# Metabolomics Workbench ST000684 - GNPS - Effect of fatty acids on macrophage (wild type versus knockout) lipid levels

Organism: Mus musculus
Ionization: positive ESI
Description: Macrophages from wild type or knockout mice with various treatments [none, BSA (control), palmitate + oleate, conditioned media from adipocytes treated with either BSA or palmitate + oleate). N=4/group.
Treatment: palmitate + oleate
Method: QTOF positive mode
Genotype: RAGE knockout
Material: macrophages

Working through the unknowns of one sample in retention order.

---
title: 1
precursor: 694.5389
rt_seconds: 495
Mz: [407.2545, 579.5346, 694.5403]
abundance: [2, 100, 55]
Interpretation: Ion formula C37H77NO8P+; adduct and structure open.

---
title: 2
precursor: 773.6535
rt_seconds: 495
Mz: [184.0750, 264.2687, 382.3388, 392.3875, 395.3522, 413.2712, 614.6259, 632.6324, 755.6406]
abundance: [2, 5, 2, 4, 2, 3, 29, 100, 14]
assignment: [null, "C18H34N+", null, null, null, null, "C42H80NO+", "C42H82NO2+", "C44H88N2O5P+ (loss of H2O)"]
Interpretation: Tentatively the lipid PE-Cer 42:1;O2 (C44H89N2O6P, [M+H]+). Confidence 0.70.

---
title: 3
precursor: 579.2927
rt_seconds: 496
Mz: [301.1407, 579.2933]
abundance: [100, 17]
assignment: ["C16H22NaO4+", "precursor"]
Interpretation: Ion formula probably C32H44NaO8+. A better scan would help confirm this. Confidence 0.80.

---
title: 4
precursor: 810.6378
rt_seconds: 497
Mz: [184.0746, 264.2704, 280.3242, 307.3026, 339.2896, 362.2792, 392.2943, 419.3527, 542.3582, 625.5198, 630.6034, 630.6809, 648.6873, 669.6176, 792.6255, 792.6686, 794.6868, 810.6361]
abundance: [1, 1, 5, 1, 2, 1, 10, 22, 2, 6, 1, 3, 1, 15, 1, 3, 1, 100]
assignment: ["C12H10NO+", "C18H34N+", null, null, "C21H39O3+", null, null, "C27H47O3+", "C29H53NO6P+", null, null, null, null, "C45H81O3+", "C47H87NO6P+ (loss of H2O)", null, null, "precursor"]
Interpretation: Ion formula probably C47H89NO7P+. Confidence 0.75.

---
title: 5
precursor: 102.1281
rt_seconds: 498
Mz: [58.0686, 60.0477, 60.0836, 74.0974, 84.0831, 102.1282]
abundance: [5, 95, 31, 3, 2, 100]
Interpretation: Ion formula probably C6H16N+. Some main peaks are unassigned, so the spectrum may be mixed.

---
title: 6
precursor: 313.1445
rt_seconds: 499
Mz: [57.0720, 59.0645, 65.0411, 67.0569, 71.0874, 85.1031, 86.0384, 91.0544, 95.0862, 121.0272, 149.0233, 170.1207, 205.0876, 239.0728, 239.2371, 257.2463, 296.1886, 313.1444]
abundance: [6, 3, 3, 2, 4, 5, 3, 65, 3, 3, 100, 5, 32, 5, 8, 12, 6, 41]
assignment: [null, null, null, null, null, null, null, "C7H7+", null, null, "C8H5O3+", null, null, null, null, null, null, "precursor"]
Interpretation: [M+H]+ of C19H20O4; probably Benzyl butyl phthalate, CCCCOC(=O)c1ccccc1C(=O)OCc1ccccc1 or a near isomer. Class: Benzene and substituted derivatives. A better scan would help confirm this. Confidence 0.87.
Chance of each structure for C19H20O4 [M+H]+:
- Benzyl butyl phthalate, CCCCOC(=O)c1ccccc1C(=O)OCc1ccccc1, p=87%
- something else, p=13%

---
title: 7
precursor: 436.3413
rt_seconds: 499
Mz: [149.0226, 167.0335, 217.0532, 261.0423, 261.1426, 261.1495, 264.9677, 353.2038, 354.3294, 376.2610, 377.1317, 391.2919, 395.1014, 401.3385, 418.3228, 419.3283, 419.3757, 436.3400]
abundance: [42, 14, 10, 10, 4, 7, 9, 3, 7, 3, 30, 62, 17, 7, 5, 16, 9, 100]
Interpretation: Ion formula probably C26H46NO4+. This spectrum alone may not be enough to confirm it.

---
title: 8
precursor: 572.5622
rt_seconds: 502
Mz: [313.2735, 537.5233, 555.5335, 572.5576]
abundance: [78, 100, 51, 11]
assignment: ["C19H37O3+", "C35H69O3+ (loss of H2O + NH3)", "C35H71O4+ (loss of NH3)", "precursor"]
Interpretation: Ion formula probably C35H74NO4+.

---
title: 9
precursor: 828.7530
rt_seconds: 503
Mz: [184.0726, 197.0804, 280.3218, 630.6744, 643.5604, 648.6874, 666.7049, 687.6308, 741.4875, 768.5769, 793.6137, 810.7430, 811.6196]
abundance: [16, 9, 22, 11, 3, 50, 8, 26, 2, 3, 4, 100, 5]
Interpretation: Precursor loses H2O to 810.7430, C6H12O6 to 648.6874.

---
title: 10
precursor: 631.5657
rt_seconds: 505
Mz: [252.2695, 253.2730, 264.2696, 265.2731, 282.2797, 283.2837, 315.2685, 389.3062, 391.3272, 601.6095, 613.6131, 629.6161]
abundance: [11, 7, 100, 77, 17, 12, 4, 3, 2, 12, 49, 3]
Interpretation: Ion formula probably C41H75O4+. This ion alone may not settle the call.

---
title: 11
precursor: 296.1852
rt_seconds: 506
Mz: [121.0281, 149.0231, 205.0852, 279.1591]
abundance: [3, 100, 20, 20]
assignment: [null, "C8H5O3+", null, "C16H23O4+ (loss of NH3)"]
Interpretation: [M+NH4]+ of C16H22O4; probably Dibutyl phthalate, CCCCOC(=O)c1ccccc1C(=O)OCCCC or a near isomer. Class: Benzene and substituted derivatives. Confidence 0.90.
Chance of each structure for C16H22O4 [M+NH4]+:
- Dibutyl phthalate, CCCCOC(=O)c1ccccc1C(=O)OCCCC, p=45%
- Diisobutyl phthalate, CC(C)COC(=O)c1ccccc1C(=O)OCC(C)C, p=3%
- something else, p=52%

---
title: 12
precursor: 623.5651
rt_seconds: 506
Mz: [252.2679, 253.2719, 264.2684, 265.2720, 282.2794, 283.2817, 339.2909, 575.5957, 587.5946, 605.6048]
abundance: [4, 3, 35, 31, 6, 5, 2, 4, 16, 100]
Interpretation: Ion formula probably C39H75O5+. Some main peaks are unassigned, so the spectrum may be mixed.

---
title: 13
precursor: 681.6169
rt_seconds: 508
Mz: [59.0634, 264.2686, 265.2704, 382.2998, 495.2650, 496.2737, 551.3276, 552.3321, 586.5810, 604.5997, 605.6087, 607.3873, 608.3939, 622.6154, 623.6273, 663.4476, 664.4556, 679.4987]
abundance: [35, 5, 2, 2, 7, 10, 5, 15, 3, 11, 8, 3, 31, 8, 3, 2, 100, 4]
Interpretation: Ion formula probably C41H81N2O5+. This ion alone may not settle the call.

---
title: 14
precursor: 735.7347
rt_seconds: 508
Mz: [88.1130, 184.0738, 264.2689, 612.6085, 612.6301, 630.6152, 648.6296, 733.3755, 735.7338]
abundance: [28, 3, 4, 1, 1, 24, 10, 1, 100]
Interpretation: By mass alone: 88.1130 C5H14N+. Ranked ion formulas (unconfirmed): C47H95N2O3+, score 0.25.

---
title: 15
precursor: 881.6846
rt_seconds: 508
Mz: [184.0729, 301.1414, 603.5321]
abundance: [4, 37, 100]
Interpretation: Ion formula probably C53H94NaO8+.

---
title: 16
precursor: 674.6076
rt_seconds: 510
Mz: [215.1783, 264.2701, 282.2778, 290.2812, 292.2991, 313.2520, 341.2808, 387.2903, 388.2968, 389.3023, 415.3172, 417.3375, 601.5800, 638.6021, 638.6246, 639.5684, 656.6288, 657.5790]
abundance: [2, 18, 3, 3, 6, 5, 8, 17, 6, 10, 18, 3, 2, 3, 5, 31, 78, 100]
assignment: [null, "C18H34N+", null, null, "C20H38N+", "C22H33O+", null, null, null, "C25H41O3+", null, null, null, null, null, "C43H75O3+ (loss of H2O + NH3)", null, "C43H77O4+ (loss of NH3)"]
Interpretation: Ion formula probably C43H80NO4+.

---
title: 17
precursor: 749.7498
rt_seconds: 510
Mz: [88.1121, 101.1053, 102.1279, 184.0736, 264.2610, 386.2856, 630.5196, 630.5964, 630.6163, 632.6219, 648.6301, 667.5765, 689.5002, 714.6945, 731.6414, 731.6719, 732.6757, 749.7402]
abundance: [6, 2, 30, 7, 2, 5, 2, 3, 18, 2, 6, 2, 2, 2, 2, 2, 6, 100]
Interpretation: By mass alone: 102.1279 C6H16N+, 88.1121 C5H14N+. Ranked ion formulas (unconfirmed): C48H97N2O3+, score 0.12.

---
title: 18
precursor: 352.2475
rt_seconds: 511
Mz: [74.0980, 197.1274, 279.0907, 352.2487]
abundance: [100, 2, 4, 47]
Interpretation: Ion formula C20H34NO4+; adduct and structure open. A better scan would help confirm this.

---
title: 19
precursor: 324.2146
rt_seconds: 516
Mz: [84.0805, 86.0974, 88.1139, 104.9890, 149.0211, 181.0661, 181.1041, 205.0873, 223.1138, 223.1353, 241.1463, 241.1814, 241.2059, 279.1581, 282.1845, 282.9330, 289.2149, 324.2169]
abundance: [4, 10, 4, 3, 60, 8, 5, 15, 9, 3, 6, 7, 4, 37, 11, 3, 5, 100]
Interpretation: Ion formula probably C18H30NO4+. A better scan would help confirm this.

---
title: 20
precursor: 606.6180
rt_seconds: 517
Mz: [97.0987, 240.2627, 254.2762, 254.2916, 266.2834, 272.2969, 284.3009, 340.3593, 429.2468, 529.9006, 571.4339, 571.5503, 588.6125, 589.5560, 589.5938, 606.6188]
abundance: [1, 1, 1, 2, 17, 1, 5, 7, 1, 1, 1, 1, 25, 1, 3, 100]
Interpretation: Ion formula probably C40H80NO2+. This ion alone may not settle the call.

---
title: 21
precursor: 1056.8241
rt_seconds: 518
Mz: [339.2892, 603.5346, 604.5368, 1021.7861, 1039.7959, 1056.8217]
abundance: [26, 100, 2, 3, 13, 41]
assignment: ["C21H39O3+", "C39H71O4+", null, null, "C60H112O11P+ (loss of NH3)", "precursor"]
Interpretation: Ion formula probably C60H115NO11P+. Confidence 0.62.
Chance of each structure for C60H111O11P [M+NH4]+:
- CCCCCCCCC=CCCCCCCCC(=O)OCC(O)COP(=O)(O)OCC(COC(=O)CCCCCCCC=CCCCCCCCC)OC(=O)CCCCCCCC=CCCCCCCCC, p=10%
- CCCCCCCCC=CCCCCCCCC(=O)OCC(COP(=O)(O)OCC(CO)OC(=O)CCCCCCCC=CCCCCCCCC)OC(=O)CCCCCCCC=CCCCCCCCC, p=6%
- something else, p=84%

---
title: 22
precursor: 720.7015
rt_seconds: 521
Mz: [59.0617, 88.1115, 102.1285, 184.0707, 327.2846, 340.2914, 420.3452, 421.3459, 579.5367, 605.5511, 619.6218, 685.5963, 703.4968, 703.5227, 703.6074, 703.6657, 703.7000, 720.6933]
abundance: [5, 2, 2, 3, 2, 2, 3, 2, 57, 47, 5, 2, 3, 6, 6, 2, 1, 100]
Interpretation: Ranked ion formulas (unconfirmed): C50H90NO+, score 0.60.

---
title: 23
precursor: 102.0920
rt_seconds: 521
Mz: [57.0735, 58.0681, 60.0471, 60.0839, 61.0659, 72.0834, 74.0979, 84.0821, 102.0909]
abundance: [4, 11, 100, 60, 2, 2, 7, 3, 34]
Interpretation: Ion formula probably C5H12NO+.

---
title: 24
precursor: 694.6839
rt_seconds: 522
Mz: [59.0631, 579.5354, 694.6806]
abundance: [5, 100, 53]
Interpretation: Reads as inorganic or metal-containing ion. Confidence 0.80.

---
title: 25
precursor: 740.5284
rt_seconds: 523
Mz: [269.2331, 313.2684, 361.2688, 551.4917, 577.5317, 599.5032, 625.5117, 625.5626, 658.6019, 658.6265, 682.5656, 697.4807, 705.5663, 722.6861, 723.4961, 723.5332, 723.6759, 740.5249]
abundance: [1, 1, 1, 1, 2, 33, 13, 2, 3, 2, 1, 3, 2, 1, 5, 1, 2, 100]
assignment: [null, null, null, null, null, "C39H67O4+", null, null, null, null, null, "C39H70O8P+ (loss of C2H5N)", null, null, "C41H72O8P+ (loss of NH3)", null, null, "precursor"]
Interpretation: Ion formula probably C41H75NO8P+. Class: Glycerophospholipids. A better scan would help confirm this. Confidence 0.80.
